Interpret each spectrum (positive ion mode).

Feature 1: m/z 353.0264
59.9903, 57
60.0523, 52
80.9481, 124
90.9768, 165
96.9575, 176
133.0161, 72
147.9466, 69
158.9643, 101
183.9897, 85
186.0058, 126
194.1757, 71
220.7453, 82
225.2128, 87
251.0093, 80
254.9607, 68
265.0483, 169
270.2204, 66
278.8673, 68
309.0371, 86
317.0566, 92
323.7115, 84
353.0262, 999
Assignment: Likely inorganic or metal-containing ion. This scan alone may not settle the call. Estimated probability 0.78. Observed at 4.5 min.

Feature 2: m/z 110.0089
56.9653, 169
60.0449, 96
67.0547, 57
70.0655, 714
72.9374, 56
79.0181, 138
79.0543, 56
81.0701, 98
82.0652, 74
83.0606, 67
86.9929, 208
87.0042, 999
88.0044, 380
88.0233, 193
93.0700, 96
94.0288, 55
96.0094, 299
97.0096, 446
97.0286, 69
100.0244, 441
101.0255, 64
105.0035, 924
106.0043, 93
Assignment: Likely magnesium adduct ion: MgC3H4NO2+. Estimated probability 0.78. Observed at 4.3 min.

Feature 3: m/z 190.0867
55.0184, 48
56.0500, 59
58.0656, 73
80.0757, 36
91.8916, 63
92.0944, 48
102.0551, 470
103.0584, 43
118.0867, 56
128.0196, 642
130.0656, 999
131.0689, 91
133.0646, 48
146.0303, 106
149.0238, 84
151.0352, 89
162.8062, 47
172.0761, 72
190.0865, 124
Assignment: Likely Indole-3-propionic acid, O=C(O)CCc1c[nH]c2ccccc12 (C11H11NO2, [M+H]+). Estimated probability 0.72. Observed at 4.5 min.
Ranked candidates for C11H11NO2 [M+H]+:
- Indole-3-propionic acid, O=C(O)CCc1c[nH]c2ccccc12, p=0.72
- none of these, p=0.28
Annotated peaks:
- m/z 55.0184 C3H3O+ loss of C8H9NO
- m/z 56.0500 C3H6N+ loss of C8H6O2
- m/z 58.0656 C3H8N+ loss of C8H4O2
- m/z 102.0551 C4H8NO2+ loss of C7H4
- m/z 130.0656 C9H8N+ indolylmethyl (quinolinium)
- m/z 133.0646 C9H9O+ loss of C2H3NO
- m/z 172.0761 C11H10NO+ loss of H2O
- m/z 190.0865 precursor

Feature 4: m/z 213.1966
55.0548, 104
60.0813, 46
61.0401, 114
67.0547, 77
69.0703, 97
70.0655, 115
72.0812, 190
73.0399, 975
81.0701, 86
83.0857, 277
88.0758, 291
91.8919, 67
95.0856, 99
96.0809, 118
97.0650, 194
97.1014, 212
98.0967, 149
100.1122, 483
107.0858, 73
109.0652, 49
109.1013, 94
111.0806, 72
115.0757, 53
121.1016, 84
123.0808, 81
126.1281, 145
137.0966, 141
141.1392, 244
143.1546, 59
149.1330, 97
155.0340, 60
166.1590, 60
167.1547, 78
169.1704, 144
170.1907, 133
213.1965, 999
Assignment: C12H25N2O+; most likely C12H24N2O as [M+H]+. No structure assigned. Estimated probability 0.84. Observed at 4.5 min.
Annotated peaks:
- m/z 55.0548 C4H7+ loss of C8H18N2O
- m/z 60.0813 C3H10N+ loss of C9H15NO
- m/z 67.0547 C5H7+ loss of C7H18N2O
- m/z 69.0703 C5H9+ loss of C7H16N2O
- m/z 70.0655 C4H8N+ loss of C8H17NO
- m/z 72.0812 C4H10N+ loss of C8H15NO
- m/z 73.0399 C2H5N2O+ loss of C10H20
- m/z 81.0701 C6H9+ loss of C6H16N2O
- m/z 83.0857 C6H11+ loss of C6H14N2O
- m/z 88.0758 C4H10NO+ loss of C8H15N
- m/z 95.0856 C7H11+ loss of C5H14N2O
- m/z 96.0809 C6H10N+ loss of C6H15NO
- m/z 97.0650 C6H9O+ loss of C6H16N2
- m/z 97.1014 C7H13+ loss of C5H12N2O
- m/z 98.0967 C6H12N+ loss of C6H13NO
- m/z 100.1122 C6H14N+ loss of C6H11NO
- m/z 107.0858 C8H11+ loss of C4H14N2O
- m/z 109.0652 C7H9O+ loss of C5H16N2
- m/z 109.1013 C8H13+ loss of C4H12N2O
- m/z 111.0806 C7H11O+ loss of C5H14N2
- m/z 121.1016 C9H13+ loss of C3H12N2O
- m/z 126.1281 C8H16N+ loss of C4H9NO
- m/z 141.1392 C8H17N2+ loss of C4H8O
- m/z 143.1546 C8H19N2+ loss of C4H6O
- m/z 149.1330 C11H17+ loss of CH8N2O
- m/z 166.1590 C11H20N+ loss of CH5NO
- m/z 167.1547 C10H19N2+ loss of C2H6O
- m/z 169.1704 C10H21N2+ loss of C2H4O
- m/z 170.1907 C11H24N+ loss of HNCO
- m/z 213.1965 precursor

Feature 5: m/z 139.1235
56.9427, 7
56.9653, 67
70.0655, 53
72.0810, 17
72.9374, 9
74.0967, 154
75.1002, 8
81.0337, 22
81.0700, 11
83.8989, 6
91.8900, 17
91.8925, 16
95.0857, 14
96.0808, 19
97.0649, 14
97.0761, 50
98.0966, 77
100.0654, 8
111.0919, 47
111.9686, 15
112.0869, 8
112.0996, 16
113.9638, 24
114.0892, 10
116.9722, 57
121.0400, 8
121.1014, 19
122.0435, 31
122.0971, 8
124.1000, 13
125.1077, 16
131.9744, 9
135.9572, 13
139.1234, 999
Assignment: Tentative composition C8H15N2+. This spectrum alone may not be enough to confirm it. Estimated probability 0.82. Observed at 4.5 min.
Annotated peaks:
- m/z 70.0655 C4H8N+ loss of C4H7N
- m/z 72.0810 C4H10N+ loss of C4H5N
- m/z 74.0967 C4H12N+ loss of C4H3N
- m/z 81.0700 C6H9+ loss of C2H6N2
- m/z 95.0857 C7H11+ loss of CH4N2
- m/z 96.0808 C6H10N+ loss of C2H5N
- m/z 97.0761 C5H9N2+ loss of C3H6
- m/z 98.0966 C6H12N+ loss of C2H3N
- m/z 111.0919 C6H11N2+ loss of C2H4
- m/z 122.0971 C8H12N+ loss of NH3
- m/z 125.1077 C7H13N2+ loss of CH2
- m/z 139.1234 precursor

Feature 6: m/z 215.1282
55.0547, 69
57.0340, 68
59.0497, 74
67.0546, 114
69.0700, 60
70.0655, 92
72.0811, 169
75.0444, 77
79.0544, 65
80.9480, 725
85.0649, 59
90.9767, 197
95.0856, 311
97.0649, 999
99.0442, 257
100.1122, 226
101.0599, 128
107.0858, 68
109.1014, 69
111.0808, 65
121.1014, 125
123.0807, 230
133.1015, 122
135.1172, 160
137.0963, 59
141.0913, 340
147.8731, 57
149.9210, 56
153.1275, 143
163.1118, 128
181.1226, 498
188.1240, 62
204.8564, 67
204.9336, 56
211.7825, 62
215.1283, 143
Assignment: C11H19O4+; most likely C11H18O4 as [M+H]+. No structure assigned. Estimated probability 0.80. Observed at 4.3 min.
Annotated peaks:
- m/z 55.0547 C4H7+ loss of C7H12O4
- m/z 57.0340 C3H5O+ loss of C8H14O3
- m/z 59.0497 C3H7O+ loss of C8H12O3
- m/z 67.0546 C5H7+ loss of C6H12O4
- m/z 69.0700 C5H9+ loss of C6H10O4
- m/z 75.0444 C3H7O2+ loss of C8H12O2
- m/z 79.0544 C6H7+ loss of C5H12O4
- m/z 85.0649 C5H9O+ loss of C6H10O3
- m/z 95.0856 C7H11+ loss of C4H8O4
- m/z 97.0649 C6H9O+ loss of C5H10O3
- m/z 99.0442 C5H7O2+ loss of C6H12O2
- m/z 101.0599 C5H9O2+ loss of C6H10O2
- m/z 107.0858 C8H11+ loss of C3H8O4
- m/z 109.1014 C8H13+ loss of C3H6O4
- m/z 111.0808 C7H11O+ loss of C4H8O3
- m/z 121.1014 C9H13+ loss of C2H6O4
- m/z 123.0807 C8H11O+ loss of C3H8O3
- m/z 133.1015 C10H13+ loss of CH6O4
- m/z 135.1172 C10H15+ loss of CH4O4
- m/z 137.0963 C9H13O+ loss of C2H6O3
- m/z 141.0913 C8H13O2+ loss of C3H6O2
- m/z 153.1275 C10H17O+ loss of CH2O3
- m/z 215.1283 precursor

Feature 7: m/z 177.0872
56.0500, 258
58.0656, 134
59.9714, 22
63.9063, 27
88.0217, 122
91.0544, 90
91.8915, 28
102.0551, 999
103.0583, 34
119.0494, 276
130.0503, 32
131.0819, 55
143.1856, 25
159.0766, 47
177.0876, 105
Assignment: Likely Ethylenediaminediacetic acid, O=C(O)CNCCNCC(=O)O (C6H12N2O4, [M+H]+). Class: Carboxylic acids and derivatives. Estimated probability 0.71. Observed at 4.3 min.
Ranked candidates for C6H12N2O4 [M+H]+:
- Ethylenediaminediacetic acid, O=C(O)CNCCNCC(=O)O, p=0.71
- 2-[2-aminoethyl(carboxymethyl)amino]acetic acid, NCCN(CC(=O)O)CC(=O)O, p=0.11
- none of these, p=0.18
Annotated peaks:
- m/z 56.0500 C3H6N+ loss of C3H7NO4
- m/z 58.0656 C3H8N+ loss of C3H5NO4
- m/z 102.0551 C4H8NO2+ from *CCNCC(=O)O
- m/z 131.0819 C5H11N2O2+ loss of CH2O2
- m/z 159.0766 C6H11N2O3+ loss of H2O
- m/z 177.0876 precursor

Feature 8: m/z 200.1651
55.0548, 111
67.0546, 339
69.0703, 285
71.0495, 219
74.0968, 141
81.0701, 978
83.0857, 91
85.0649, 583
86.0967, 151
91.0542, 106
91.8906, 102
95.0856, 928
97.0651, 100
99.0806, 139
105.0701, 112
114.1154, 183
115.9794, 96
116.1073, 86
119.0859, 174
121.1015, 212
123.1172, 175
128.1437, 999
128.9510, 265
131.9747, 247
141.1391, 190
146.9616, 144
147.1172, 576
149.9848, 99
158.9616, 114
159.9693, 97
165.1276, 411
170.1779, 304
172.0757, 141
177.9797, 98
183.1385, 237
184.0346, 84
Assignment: Tentative composition C11H22NO2+. This scan alone may not settle the call. Estimated probability 0.85. Observed at 4.5 min.
Annotated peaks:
- m/z 55.0548 C4H7+ loss of C7H15NO2
- m/z 67.0546 C5H7+ loss of C6H15NO2
- m/z 69.0703 C5H9+ loss of C6H13NO2
- m/z 71.0495 C4H7O+ loss of C7H15NO
- m/z 81.0701 C6H9+ loss of C5H13NO2
- m/z 83.0857 C6H11+ loss of C5H11NO2
- m/z 85.0649 C5H9O+ loss of C6H13NO
- m/z 91.0542 C7H7+ loss of C4H15NO2
- m/z 95.0856 C7H11+ loss of C4H11NO2
- m/z 97.0651 C6H9O+ loss of C5H13NO
- m/z 99.0806 C6H11O+ loss of C5H11NO
- m/z 105.0701 C8H9+ loss of C3H13NO2
- m/z 119.0859 C9H11+ loss of C2H11NO2
- m/z 121.1015 C9H13+ loss of C2H9NO2
- m/z 123.1172 C9H15+ loss of C2H7NO2
- m/z 147.1172 C11H15+ loss of 2 H2O + NH3
- m/z 165.1276 C11H17O+ loss of H2O + NH3
- m/z 183.1385 C11H19O2+ loss of NH3

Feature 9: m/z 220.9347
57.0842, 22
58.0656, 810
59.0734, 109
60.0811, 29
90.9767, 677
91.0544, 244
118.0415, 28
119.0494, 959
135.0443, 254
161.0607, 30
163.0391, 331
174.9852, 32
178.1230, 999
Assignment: No formula scored well. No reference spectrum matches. Observed at 4.4 min.

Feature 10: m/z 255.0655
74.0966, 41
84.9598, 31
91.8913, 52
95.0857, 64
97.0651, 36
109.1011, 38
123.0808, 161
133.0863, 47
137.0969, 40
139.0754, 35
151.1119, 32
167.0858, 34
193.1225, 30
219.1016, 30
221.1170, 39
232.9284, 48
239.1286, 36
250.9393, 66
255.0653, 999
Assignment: Ion formula C15H11O4+; adduct and structure open. This scan alone may not settle the call. Observed at 4.4 min.

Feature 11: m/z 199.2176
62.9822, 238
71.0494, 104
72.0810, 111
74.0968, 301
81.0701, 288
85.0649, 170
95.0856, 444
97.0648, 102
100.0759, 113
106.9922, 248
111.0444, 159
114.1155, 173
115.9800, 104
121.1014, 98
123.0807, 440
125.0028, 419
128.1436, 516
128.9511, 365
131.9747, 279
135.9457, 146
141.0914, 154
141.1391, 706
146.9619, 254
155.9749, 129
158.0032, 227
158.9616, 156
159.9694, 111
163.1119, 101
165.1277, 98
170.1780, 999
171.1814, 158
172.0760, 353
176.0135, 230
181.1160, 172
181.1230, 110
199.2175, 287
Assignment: Tentative composition C12H27N2+. This scan alone may not settle the call. Some main peaks are unassigned, so the spectrum may be mixed. Observed at 4.4 min.

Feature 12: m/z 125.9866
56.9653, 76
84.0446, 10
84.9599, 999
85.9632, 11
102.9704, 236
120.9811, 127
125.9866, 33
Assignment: Likely calcium adduct ion: CaC3H4NO2+. Estimated probability 0.65. Observed at 4.4 min.

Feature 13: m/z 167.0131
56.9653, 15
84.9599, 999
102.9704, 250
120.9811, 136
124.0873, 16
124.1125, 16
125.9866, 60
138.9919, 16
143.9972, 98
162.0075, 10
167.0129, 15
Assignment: Likely inorganic or metal-containing ion. Estimated probability 0.80. Observed at 4.2 min.

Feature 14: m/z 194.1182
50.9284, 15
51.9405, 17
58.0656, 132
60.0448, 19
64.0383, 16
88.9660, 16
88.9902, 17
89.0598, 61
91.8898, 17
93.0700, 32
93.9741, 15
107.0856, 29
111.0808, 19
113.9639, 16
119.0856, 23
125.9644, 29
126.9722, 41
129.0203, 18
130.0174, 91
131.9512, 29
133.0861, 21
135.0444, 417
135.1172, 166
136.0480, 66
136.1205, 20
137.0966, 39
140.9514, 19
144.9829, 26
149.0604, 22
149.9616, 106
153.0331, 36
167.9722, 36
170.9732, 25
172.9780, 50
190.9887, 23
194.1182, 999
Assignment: Tentative composition C11H16NO2+. Estimated probability 0.66. Observed at 4.4 min.
Ranked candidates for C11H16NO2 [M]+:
- (3-carboxyphenyl)methyl-trimethylazanium, C[N+](C)(C)Cc1cccc(C(=O)O)c1, p=0.45
- (4-carboxyphenyl)methyl-trimethylazanium, C[N+](C)(C)Cc1ccc(C(=O)O)cc1, p=0.05
- none of these, p=0.50
Annotated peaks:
- m/z 58.0656 C3H8N+ loss of C8H8O2
- m/z 60.0448 C2H6NO+ loss of C9H10O
- m/z 93.0700 C7H9+ loss of C4H7NO2
- m/z 107.0856 C8H11+ loss of C3H5NO2
- m/z 111.0808 C7H11O+ loss of C4H5NO
- m/z 119.0856 C9H11+ loss of C2H5NO2
- m/z 135.0444 C8H7O2+ loss of C3H9N
- m/z 135.1172 C10H15+ loss of CHNO2
- m/z 137.0966 C9H13O+ loss of C2H3NO
- m/z 149.0604 C9H9O2+ loss of C2H7N
- m/z 194.1182 precursor

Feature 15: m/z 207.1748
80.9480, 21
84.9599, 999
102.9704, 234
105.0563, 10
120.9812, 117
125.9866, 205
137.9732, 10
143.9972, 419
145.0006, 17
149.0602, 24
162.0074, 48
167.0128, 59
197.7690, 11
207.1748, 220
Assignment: Ion formula C14H23O+; adduct and structure open. This scan alone may not settle the call. Some main peaks are unassigned, so the spectrum may be mixed. Observed at 4.3 min.

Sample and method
Organism: Rattus norvegicus
Instrument: Q Exactive
Sex: male
Time: baseline
Data set: Nicotine Feeding Response Metabolomics
